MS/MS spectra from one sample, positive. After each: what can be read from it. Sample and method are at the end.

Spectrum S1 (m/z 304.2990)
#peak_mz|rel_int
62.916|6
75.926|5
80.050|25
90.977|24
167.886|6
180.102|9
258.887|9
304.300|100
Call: [M]+ of C21H38N; a weak lead is Cetylpyridinium, CCCCCCCCCCCCCCCC[n+]1ccccc1 or something close to it. RT = 8.2 min

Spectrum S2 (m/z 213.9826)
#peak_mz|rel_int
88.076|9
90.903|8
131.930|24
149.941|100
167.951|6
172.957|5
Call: Reads as inorganic or metal-containing ion. Estimated probability 0.80. RT = 9.1 min

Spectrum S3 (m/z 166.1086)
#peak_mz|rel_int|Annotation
59.061|5|C2H7N2+ (C5H5N3 lost)
83.061|17|C4H7N2+ (C3H5N3 lost)
84.960|14|
102.970|5|
107.060|10|C6H7N2+ (CH5N3 lost)
115.964|6|
116.972|4|
120.981|4|
124.087|100|C6H10N3+ (CH2N2 lost)
125.071|11|
125.082|48|C5H9N4+ (C2H3N lost)
142.967|12|
148.087|15|
149.071|5|
149.082|7|C7H9N4+ (NH3 lost)
166.109|9|precursor
Call: Best ion formula, uncertain: C7H12N5+. This spectrum alone may not be enough to confirm it. Estimated probability 0.71. RT = 8.8 min

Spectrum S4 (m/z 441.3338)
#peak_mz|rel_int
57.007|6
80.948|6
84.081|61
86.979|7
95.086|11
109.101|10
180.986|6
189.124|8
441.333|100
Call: Low-mass fragments fit 109.101 C8H13+, 95.086 C7H11+, 84.081 C5H10N+. RT = 7.2 min

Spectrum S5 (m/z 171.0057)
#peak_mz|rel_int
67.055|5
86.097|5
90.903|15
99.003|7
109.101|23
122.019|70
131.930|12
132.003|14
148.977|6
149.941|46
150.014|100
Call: No confident match or formula. RT = 7.1 min

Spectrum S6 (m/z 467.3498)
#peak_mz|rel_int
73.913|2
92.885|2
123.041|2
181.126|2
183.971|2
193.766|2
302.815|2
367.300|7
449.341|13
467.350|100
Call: Best ion formula, uncertain: C29H48NaO3+. This ion alone may not settle the call. RT = 8.2 min

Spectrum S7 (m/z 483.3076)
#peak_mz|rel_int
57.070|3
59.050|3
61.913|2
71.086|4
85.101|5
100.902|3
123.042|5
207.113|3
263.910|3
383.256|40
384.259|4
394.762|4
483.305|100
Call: Low-mass fragments fit 85.101 C6H13+, 71.086 C5H11+, 59.050 C3H7O+, 57.070 C4H9+. RT = 6.9 min

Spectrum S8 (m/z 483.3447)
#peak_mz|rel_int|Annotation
51.003|3|
104.937|4|
341.242|5|
383.292|55|C24H40NaO2+ (C5H8O2 lost)
411.065|4|
483.342|100|precursor
Call: Best ion formula, uncertain: C29H48NaO4+. A better scan would help confirm this. Estimated probability 0.88. RT = 7.7 min

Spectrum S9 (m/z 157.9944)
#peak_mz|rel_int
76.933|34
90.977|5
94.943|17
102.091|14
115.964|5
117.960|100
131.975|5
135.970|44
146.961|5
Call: Reads as inorganic or metal-containing ion. Estimated probability 0.80. RT = 7.9 min

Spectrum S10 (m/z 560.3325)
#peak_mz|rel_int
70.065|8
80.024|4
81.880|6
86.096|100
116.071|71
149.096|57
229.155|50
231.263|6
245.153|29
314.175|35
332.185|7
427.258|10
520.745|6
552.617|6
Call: Low-mass fragments fit 149.096 C10H13O+, 116.071 C5H10NO2+, 86.096 C5H12N+, 70.065 C4H8N+. Candidate ion formulas, none certain: C30H46N3O7+ (score 0.48, explains 85%). RT = 5.5 min

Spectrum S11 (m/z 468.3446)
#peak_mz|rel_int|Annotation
57.070|33|C4H9+
62.060|28|C2H8NO+
71.086|33|C5H11+
75.044|28|C3H7O2+
85.101|26|C6H13+
89.060|100|
90.977|6|
97.101|5|C7H13+
129.835|4|
133.086|53|
177.113|8|
268.893|5|
283.176|7|
295.319|23|
296.321|5|
313.326|6|
425.299|5|
451.364|17|
Call: A weak lead: LPE O-18:0, C23H50NO6P, [M+H]+. Estimated probability 0.56. RT = 7.0 min

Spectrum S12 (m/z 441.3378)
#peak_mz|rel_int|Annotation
69.070|9|C5H9+
71.086|5|C5H11+
93.070|7|C7H9+
95.085|14|C7H11+
95.896|7|
107.086|12|C8H11+
109.101|12|C8H13+
121.101|11|C9H13+
123.118|10|C9H15+
145.101|7|C11H13+
149.096|100|C10H13O+
159.118|7|
176.034|7|
199.148|8|C15H19+
211.150|8|
Call: [M+H]+ of C29H44O3; a weak lead is Vatiquinone, CC(C)=CCCC(C)=CCCC(C)=CCCC(C)(O)CCC1=C(C)C(=O)C(C)=C(C)C1=O or something close to it. Likely class: Prenol lipids. Estimated probability 0.52. RT = 5.5 min.
Ranked candidates for C29H44O3 [M+H]+: Vatiquinone, CC(C)=CCCC(C)=CCCC(C)=CCCC(C)(O)CCC1=C(C)C(=O)C(C)=C(C)C1=O, p=43%; 13'-hydroxy-alpha-tocotrienol, CC(=CCCC(C)=CCCC(C)=CCCC1(C)CCc2c(C)c(O)c(C)c(C)c2O1)CO, p=8%; CC(C)=CCCC(C)=CCCC(C)=CCCC1(C)CCc2c(CO)c(O)c(C)c(C)c2O1, p=4%; CC(C)=CCCC=CCCC(C)=CCCC(C)(O)CC(C)C1=C(C)C(=O)C(C)=C(C)C1=O, p=3%; not listed, p=42%

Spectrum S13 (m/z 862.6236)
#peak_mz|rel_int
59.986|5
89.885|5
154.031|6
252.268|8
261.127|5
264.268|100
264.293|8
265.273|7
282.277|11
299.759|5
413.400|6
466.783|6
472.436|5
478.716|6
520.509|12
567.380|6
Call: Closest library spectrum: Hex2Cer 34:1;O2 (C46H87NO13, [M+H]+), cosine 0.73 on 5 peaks; too weak to name it. RT = 9.2 min

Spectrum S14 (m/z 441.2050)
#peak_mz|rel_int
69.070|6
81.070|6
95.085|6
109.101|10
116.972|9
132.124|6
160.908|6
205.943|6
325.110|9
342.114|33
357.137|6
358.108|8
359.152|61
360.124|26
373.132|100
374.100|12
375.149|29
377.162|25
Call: Low-mass fragments fit 109.101 C8H13+, 95.085 C7H11+, 81.070 C6H9+, 69.070 C5H9+. RT = 7.3 min

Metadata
Organism: Rattus norvegicus
Mass spectrometer: maXis
Study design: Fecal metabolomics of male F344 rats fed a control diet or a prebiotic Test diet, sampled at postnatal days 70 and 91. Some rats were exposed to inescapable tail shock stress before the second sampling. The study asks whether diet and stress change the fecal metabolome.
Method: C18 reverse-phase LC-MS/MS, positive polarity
Material: feces
Title: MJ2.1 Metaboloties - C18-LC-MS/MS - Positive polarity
